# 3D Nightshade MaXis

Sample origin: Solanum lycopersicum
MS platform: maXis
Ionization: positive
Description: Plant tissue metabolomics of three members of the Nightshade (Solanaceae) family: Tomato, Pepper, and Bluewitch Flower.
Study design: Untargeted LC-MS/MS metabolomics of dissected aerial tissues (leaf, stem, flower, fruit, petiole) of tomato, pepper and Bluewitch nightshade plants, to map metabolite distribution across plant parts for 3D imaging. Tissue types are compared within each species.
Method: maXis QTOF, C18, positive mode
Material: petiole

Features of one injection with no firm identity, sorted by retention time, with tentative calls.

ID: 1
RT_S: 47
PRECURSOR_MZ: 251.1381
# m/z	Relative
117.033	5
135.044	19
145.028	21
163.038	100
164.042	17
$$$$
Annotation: Likely Caffeoyl putrescin, NCCCCNC(=O)C=Cc1ccc(O)c(O)c1 (C13H18N2O3, [M+H]+). Class: Cinnamic acids and derivatives.
Structure candidates for C13H18N2O3 [M+H]+, most likely first: Caffeoyl putrescin, NCCCCNC(=O)C=Cc1ccc(O)c(O)c1: 88% | other: 12%

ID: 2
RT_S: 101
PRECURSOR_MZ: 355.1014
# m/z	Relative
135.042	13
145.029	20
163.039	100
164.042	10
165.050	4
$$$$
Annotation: Likely Chlorogenic Acid, O=C(C=Cc1ccc(O)c(O)c1)OC1CC(O)(C(=O)O)CC(O)C1O (C16H18O9, [M+H]+).
Structure candidates for C16H18O9 [M+H]+, most likely first: Chlorogenic Acid, O=C(C=Cc1ccc(O)c(O)c1)OC1CC(O)(C(=O)O)CC(O)C1O: 87% | Cryptochlorogenic acid, O=C(C=Cc1ccc(O)c(O)c1)OC1C(O)CC(O)(C(=O)O)CC1O: 4% | other: 9%

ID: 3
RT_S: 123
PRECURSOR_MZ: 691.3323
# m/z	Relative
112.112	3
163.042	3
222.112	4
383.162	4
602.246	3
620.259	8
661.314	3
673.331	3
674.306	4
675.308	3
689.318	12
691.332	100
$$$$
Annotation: Mass differences fit NH3 to 674.306. Small ions: 112.112 C7H14N+. Tentative formulas, best first: C37H47N4O9+, score 0.35.

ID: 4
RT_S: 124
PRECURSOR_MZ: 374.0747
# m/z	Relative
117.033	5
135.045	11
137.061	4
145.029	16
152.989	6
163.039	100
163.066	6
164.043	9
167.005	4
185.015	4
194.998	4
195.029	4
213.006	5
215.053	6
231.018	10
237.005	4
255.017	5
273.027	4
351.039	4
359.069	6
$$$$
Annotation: Tentative formulas, best first: C15H15F3N3O3S+, score 0.82; C13H17N3O8P+, score 0.10. If right, neutral C15H14F3N3O3S, [M+H]+.

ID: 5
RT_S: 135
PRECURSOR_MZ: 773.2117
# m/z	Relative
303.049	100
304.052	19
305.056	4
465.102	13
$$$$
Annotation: [M+H]+ of C33H40O21; a weak lead is CC1OC(OCC2OC(Oc3cc(O)c4c(=O)c(OC5OC(CO)C(O)C(O)C5O)c(-c5ccc(O)c(O)c5)oc4c3)C(O)C(O)C2O)C(O)C(O)C1O or something close to it.

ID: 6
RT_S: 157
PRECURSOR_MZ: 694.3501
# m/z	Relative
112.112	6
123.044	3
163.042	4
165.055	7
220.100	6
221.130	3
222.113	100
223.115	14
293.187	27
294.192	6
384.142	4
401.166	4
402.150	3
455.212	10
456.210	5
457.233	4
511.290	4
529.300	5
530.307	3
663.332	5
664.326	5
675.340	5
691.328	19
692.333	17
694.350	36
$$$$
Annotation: [M+H]+ of C37H48N4O9; best candidate, uncertain: O=C(C=Cc1ccc(O)c(O)c1)NCCCN(CCCCNCCCNC(=O)CCc1ccc(O)c(O)c1)C(=O)CCc1ccc(O)c(O)c1. Class: Phenols. The selected precursor is its M+1 isotope peak.

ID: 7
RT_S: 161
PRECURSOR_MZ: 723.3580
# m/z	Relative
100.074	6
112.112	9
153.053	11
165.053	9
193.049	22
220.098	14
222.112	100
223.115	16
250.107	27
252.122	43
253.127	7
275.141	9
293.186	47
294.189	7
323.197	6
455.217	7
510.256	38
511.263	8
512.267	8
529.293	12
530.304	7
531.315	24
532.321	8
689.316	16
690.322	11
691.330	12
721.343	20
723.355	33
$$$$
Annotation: Mass differences fit CH4O to 691.330. Small ions: 112.112 C7H14N+.

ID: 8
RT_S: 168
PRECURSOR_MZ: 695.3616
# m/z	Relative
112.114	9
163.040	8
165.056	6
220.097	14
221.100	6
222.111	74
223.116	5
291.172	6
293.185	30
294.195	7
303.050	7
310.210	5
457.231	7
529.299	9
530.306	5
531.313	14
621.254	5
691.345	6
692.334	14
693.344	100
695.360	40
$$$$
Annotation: C37H51N4O9+; most likely C37H50N4O9 as [M+H]+. No structure assigned.
Structure candidates for C37H50N4O9 [M+H]+, most likely first: O=C(CCc1ccc(O)c(O)c1)NCCCNCCCCN(CCCNC(=O)CCc1ccc(O)c(O)c1)C(=O)CCc1ccc(O)c(O)c1 (in silico): 18% | NCCCN(CCCCN(CCCNC(=O)CCc1ccc(O)c(O)c1)C(=O)CCc1ccc(O)c(O)c1)C(=O)CCc1ccc(O)c(O)c1: 17% | NCCCNCCCCNCCC(C(=O)CCc1ccc(O)c(O)c1)N(C(=O)CCc1ccc(O)c(O)c1)C(=O)CCc1ccc(O)c(O)c1: 5% | other: 60%

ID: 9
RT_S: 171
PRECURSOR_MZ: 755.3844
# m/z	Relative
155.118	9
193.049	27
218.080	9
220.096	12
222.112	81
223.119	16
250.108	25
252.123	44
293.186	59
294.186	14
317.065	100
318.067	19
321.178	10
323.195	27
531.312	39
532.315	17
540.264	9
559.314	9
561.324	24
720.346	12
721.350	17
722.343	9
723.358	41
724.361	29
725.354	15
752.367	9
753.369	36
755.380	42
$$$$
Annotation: Mass differences fit CH4O to 723.358, H2O + NH3 to 720.346.

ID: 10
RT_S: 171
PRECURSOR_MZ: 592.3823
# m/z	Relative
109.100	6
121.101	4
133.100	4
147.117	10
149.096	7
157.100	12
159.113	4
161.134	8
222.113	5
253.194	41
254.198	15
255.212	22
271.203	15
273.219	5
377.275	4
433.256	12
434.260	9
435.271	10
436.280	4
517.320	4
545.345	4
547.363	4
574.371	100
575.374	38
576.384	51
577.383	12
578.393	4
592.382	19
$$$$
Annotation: Mass differences fit H2O to 574.371. C33H54NO8+; most likely C33H53NO8 as [M+H]+. No structure assigned.

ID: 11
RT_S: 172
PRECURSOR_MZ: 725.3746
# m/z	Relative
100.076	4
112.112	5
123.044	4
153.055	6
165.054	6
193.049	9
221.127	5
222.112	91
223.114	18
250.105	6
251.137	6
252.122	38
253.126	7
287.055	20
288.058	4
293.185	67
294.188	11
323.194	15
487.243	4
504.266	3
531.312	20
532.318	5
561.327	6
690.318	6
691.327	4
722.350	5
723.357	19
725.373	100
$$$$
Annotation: Tentative composition C38H53N4O10+.

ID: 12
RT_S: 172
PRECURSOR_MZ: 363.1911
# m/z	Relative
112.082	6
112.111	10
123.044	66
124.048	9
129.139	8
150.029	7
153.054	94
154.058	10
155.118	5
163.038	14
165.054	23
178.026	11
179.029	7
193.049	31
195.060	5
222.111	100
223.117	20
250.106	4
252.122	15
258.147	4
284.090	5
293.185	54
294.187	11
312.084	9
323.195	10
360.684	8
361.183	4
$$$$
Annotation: Small ions: 129.139 C7H17N2+, 112.111 C7H14N+. Tentative formulas, best first: C19H27N2O5+, score 0.24.

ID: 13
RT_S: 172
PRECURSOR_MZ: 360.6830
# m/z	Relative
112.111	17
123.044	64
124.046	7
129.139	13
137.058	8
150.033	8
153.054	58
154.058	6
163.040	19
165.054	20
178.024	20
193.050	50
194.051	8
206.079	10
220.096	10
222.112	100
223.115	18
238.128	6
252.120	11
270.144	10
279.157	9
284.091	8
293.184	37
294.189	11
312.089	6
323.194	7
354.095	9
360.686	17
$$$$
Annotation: Small ions: 129.139 C7H17N2+, 112.111 C7H14N+.

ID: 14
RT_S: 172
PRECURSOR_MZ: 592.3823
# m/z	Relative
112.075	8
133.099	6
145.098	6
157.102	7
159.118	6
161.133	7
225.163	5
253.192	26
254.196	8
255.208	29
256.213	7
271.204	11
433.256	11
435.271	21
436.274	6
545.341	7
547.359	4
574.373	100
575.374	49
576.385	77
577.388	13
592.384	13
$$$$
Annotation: Mass differences fit H2O to 574.373. Tentative composition C33H54NO8+. This scan alone may not settle the call.

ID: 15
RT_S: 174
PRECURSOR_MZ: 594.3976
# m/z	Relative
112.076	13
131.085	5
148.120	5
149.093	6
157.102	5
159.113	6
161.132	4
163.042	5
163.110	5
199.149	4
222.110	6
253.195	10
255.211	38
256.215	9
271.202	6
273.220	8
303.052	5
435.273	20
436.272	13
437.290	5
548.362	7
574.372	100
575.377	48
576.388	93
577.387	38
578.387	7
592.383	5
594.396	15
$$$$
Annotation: Mass differences fit H2O to 576.388. Tentative composition C33H56NO8+.

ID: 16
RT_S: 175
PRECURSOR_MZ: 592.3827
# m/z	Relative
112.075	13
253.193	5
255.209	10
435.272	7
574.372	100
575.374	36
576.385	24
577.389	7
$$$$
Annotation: Mass differences fit H2O to 574.372. C33H54NO8+; most likely C33H53NO8 as [M+H]+. No structure assigned.
Structure candidates for C33H53NO8 [M+H]+, most likely first: CC1CNC2(OC3CC4C5CC=C6CC(OC7OC(CO)C(O)C(O)C7O)CCC6(C)C5CCC4(C)C3C2C)C(O)C1 (in silico): 11% | other: 89%

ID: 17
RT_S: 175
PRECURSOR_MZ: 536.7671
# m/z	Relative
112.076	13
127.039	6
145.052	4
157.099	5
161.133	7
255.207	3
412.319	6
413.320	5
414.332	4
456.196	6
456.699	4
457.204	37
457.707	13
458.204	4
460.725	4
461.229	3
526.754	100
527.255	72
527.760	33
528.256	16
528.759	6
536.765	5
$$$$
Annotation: Small ions: 161.133 C12H17+, 112.076 C6H10NO+.

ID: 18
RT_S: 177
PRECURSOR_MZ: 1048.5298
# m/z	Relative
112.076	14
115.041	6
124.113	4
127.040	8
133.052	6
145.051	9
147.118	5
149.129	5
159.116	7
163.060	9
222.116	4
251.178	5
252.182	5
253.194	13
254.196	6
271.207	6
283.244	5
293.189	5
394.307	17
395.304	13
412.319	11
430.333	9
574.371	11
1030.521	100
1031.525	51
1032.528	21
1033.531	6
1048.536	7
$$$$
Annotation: Mass differences fit H2O to 1030.521. C50H82NO22+; most likely C50H81NO22 as [M+H]+. No structure assigned.

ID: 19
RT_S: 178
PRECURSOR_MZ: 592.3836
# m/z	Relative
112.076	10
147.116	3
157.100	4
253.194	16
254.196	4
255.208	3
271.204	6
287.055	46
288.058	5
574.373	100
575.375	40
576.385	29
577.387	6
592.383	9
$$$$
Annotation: Mass differences fit H2O to 574.373. Tentative composition C33H54NO8+. Class: Steroids and steroid derivatives.
Structure candidates for C33H53NO8 [M+H]+, most likely first: Edpetiline, CC1CCC2N(C1)CC1C3CC4C(CC(=O)C5CC(OC6OC(CO)C(O)C(O)C6O)CCC54C)C3CCC1C2(C)O: 11% | CC1CNC2C(C)C3C(CC4C5CC=C6CC(OC7OC(CO)C(O)C(O)C7O)CCC6(C)C5CCC43C)OC2(O)C1 (in silico): 10% | other: 79%
